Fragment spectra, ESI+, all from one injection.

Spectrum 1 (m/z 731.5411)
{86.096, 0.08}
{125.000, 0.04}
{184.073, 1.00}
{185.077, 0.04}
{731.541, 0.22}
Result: Ion formula C40H77NO8P+; adduct and structure open. Class: Glycerophospholipids. What was isolated is the M+1 isotope of that ion. Confidence 0.98.

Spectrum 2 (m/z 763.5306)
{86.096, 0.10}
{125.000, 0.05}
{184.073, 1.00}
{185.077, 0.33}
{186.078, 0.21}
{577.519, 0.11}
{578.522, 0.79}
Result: Ion formula C40H77NO10P+; adduct and structure open. What was isolated is the M+1 isotope of that ion.

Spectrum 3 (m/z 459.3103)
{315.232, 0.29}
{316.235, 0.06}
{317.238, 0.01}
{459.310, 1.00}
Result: Ion C28H43O5+, likely [M+H]+ of C28H42O5; structure open. Class: Prenol lipids. A better scan would help confirm this. Confidence 0.90.
Structure candidates for C28H42O5 [M+H]+, most likely first: Chaxine B, CC(C)C(C)C=CC(C)C1CCC2C(=CC(=O)OC3(C)CCC(O)CC3=O)C(=O)CCC21C: 0.35; CC(C)C(C)C=CC(C)C1CCC2C(=CC(=O)OC3CCC(C)(O)C(=O)C3)C(=O)CCC21C: 0.10; something else: 0.55
Peak assignments: m/z 459.310 C28H43O5+ (precursor); m/z 315.232 C21H31O2+

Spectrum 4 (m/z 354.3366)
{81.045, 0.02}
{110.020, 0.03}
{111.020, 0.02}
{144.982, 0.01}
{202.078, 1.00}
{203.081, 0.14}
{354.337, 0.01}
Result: Ion formula C22H44NO2+; adduct and structure open. A better scan would help confirm this. Some main peaks are unassigned, so the spectrum may be mixed.

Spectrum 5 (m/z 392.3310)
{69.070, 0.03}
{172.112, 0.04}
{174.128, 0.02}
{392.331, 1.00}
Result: Ion C28H42N+, likely [M+H]+ of C28H41N; structure open. Confidence 0.75.
Structure candidates for C28H41N [M+H]+, most likely first: CC(C)C(C)C=CC(C)C1CCC2C3=C(CCC21C)C1(C)CCC(=N)C=C1C=C3 (in silico): 0.21; something else: 0.79
Peak assignments: m/z 392.331 C28H42N+ (precursor); m/z 174.128 C12H16N+; m/z 172.112 C12H14N+; m/z 69.070 C5H9+

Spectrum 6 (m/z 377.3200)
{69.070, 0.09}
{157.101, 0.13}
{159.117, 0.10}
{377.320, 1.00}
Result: Tentative composition C28H41+. Confidence 0.79.
Structure candidates for C28H44O2 [M+H-2H2O]+, most likely first: CC(C)C(C)C=CC(C)C1CCC2C3=CC=C4CC(O)C(O)CC4(C)C3CCC21C: 0.05; CC1=C(C=CC2=CCCC3(C)C2CCC3C(C)C=CC(C)C(C)C)CC(O)CC1O: 0.05; something else: 0.90
Peak assignments: m/z 377.320 C28H41+ (precursor); m/z 159.117 C12H15+; m/z 157.101 C12H13+; m/z 69.070 C5H9+

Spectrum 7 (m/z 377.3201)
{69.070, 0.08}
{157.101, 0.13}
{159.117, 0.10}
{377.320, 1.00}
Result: Tentative composition C28H41+. Confidence 0.79.
Structure candidates for C28H44O2 [M+H-2H2O]+, most likely first: CC(C)C(C)C=CC(C)C1CCC2C3=CC=C4CC(O)C(O)CC4(C)C3CCC21C: 0.05; CC1=C(C=CC2=CCCC3(C)C2CCC3C(C)C=CC(C)C(C)C)CC(O)CC1O: 0.05; something else: 0.90
Peak assignments: m/z 377.320 C28H41+ (precursor); m/z 159.117 C12H15+; m/z 157.101 C12H13+; m/z 69.070 C5H9+

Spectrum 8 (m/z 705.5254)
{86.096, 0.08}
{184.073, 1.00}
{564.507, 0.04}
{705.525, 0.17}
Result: Likely the lipid PC 30:1 (C38H74NO8P, [M+H]+). What was isolated is the M+1 isotope of that ion. Confidence 0.77.
